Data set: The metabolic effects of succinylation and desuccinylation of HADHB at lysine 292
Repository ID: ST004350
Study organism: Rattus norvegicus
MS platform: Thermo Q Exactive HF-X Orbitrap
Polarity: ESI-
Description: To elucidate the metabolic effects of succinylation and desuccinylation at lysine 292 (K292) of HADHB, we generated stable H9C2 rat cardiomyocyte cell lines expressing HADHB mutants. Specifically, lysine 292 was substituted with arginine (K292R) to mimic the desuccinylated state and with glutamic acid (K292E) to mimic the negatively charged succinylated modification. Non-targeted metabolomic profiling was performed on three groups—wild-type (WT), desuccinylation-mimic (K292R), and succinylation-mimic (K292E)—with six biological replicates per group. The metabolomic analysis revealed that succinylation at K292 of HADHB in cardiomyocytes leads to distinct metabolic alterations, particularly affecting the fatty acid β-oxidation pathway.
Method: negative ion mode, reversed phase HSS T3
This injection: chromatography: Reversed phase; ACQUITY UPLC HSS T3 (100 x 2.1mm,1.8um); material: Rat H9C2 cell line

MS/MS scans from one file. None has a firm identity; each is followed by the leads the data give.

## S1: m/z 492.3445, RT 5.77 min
mass=78.9578; height=100; assignment=O3P- | mass=492.3470; height=26; assignment=precursor | mass=196.0382; height=12 | mass=152.9949; height=11; assignment=C3H6O5P- | mass=168.0427; height=10; assignment=C4H11NO4P- | mass=295.2255; height=8; assignment=C18H31O3- | mass=295.2636; height=8 | mass=140.0110; height=7; assignment=C2H7NO4P- | mass=96.9683; height=7; assignment=H2O4P- | mass=403.2590; height=7; assignment=C21H40O5P-
Call: A weak lead: LPE O-20:1, C25H52NO6P, [M-H]-.

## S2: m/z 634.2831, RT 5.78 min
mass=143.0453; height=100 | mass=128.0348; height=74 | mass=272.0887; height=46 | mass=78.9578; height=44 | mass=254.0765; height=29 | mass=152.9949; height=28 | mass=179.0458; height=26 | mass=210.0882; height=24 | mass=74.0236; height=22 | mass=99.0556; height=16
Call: Small ions: 143.0453 C5H7N2O3-, 128.0348 C5H6NO3-, 99.0556 C4H7N2O-, 74.0236 C2H4NO2-.

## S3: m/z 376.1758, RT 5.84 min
mass=87.0442; height=100; assignment=C4H7O2- | mass=80.9641; height=28 | mass=78.9578; height=22 | mass=295.2258; height=13 | mass=59.0129; height=7; assignment=C2H3O2- | mass=79.9559; height=6 | mass=116.9268; height=5 | mass=172.0756; height=5; assignment=C11H10NO- | mass=200.0711; height=5; assignment=C12H10NO2- | mass=96.9680; height=5
Call: Likely formula C20H27NO6 ([M-H]-, ion C20H26NO6-).

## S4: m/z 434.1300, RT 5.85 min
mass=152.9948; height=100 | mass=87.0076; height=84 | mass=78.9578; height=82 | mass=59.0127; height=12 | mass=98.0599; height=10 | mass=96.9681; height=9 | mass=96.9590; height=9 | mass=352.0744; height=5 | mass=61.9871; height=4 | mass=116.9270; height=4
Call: Best ion formula, uncertain: C17H24NO12-. Some main peaks are unassigned, so the spectrum may be mixed.

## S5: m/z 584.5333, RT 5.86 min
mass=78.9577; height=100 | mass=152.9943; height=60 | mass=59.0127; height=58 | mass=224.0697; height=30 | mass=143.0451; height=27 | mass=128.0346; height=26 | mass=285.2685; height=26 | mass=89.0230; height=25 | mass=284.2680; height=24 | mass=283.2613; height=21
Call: Small ions: 143.0451 C5H7N2O3-, 128.0346 C5H6NO3-, 89.0230 C3H5O3-, 59.0127 C2H3O2-.

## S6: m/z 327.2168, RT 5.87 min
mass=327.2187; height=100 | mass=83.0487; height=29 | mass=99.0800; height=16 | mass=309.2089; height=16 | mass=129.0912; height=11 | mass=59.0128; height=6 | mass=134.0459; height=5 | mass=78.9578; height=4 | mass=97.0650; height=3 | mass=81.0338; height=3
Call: Small ions: 129.0912 C7H13O2-, 97.0650 C6H9O-, 81.0338 C5H5O-, 59.0128 C2H3O2-.

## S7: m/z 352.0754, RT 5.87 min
mass=352.0744; height=100; assignment=precursor | mass=155.9875; height=65; assignment=C6H4O3S-• | mass=79.9561; height=53 | mass=63.9611; height=15 | mass=80.9641; height=12; assignment=HO3S- | mass=78.9578; height=11 | mass=292.1890; height=8 | mass=171.9831; height=7 | mass=59.0127; height=6; assignment=C2H3O2- | mass=309.0107; height=5
Call: Tentatively 3-[(4-anilinophenyl)diazenyl]benzene-1-sulfonic acid, O=S(=O)(O)c1cccc(N=Nc2ccc(Nc3ccccc3)cc2)c1 or a related isomer (C18H15N3O3S, [M-H]-).
Possible structures for C18H15N3O3S [M-H]- (probability): 18% 3-[(4-anilinophenyl)diazenyl]benzene-1-sulfonic acid, O=S(=O)(O)c1cccc(N=Nc2ccc(Nc3ccccc3)cc2)c1 | 9% 4-[(4-anilinophenyl)diazenyl]benzenesulfonic acid, O=S(=O)(O)c1ccc(N=Nc2ccc(Nc3ccccc3)cc2)cc1 | 73% not listed

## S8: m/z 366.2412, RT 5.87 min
mass=78.9577; height=100; assignment=O3P- | mass=143.8642; height=9 | mass=283.2625; height=7 | mass=366.2398; height=6; assignment=precursor | mass=284.2676; height=5 | mass=285.2062; height=4 | mass=96.9681; height=4 | mass=59.0127; height=3 | mass=268.1140; height=3 | mass=161.8751; height=2
Call: A weak lead: SPBP 17:0;O2, C17H38NO5P, [M-H]-.

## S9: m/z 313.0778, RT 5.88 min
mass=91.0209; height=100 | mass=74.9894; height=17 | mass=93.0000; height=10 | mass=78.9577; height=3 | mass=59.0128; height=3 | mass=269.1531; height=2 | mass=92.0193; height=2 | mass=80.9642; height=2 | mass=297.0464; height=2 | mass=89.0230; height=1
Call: Ranked ion formulas (unconfirmed): C11H21O6S2- 0.18; C14H18ClN2O2S- 0.09.

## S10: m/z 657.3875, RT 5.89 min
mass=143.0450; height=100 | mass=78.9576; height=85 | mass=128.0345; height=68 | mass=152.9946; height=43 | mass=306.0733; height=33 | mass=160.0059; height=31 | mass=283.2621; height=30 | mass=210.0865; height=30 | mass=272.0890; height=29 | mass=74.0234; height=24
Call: Small ions: 143.0450 C5H7N2O3-, 128.0345 C5H6NO3-.

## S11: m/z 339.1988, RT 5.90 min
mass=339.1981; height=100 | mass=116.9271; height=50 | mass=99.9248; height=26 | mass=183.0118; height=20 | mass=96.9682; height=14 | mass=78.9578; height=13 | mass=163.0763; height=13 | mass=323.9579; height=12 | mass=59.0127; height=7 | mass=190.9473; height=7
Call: Likely formula C19H32O3S ([M-H]-, ion C19H31O3S-).

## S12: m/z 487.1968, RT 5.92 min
mass=59.0128; height=100; assignment=C2H3O2- | mass=78.9578; height=48 | mass=134.0459; height=23 | mass=152.9947; height=18 | mass=96.9683; height=11 | mass=116.9270; height=9 | mass=96.9589; height=9 | mass=165.0547; height=8; assignment=C9H9O3- | mass=79.9560; height=8 | mass=221.1181; height=8
Call: Best ion formula, uncertain: C26H31O9-.

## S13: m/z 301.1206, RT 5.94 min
mass=78.9577; height=100; assignment=O3P- | mass=301.1228; height=7 | mass=225.0233; height=7 | mass=282.9961; height=4 | mass=59.0127; height=3 | mass=284.9900; height=3 | mass=223.0260; height=2 | mass=283.1087; height=2 | mass=266.9638; height=1 | mass=96.9681; height=1
Call: Likely formula C14H23O5P ([M-H]-, ion C14H22O5P-).

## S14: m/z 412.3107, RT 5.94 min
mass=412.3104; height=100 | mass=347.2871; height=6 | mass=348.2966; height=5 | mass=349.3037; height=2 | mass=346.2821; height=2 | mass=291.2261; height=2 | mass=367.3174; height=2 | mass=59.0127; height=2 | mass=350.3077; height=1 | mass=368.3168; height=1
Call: Small ions: 59.0127 C2H3O2-.

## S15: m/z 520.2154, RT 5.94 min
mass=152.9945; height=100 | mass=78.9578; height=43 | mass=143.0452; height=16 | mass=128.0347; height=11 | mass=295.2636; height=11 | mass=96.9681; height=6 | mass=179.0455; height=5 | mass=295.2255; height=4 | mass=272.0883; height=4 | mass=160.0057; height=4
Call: Small ions: 143.0452 C5H7N2O3-, 128.0347 C5H6NO3-.
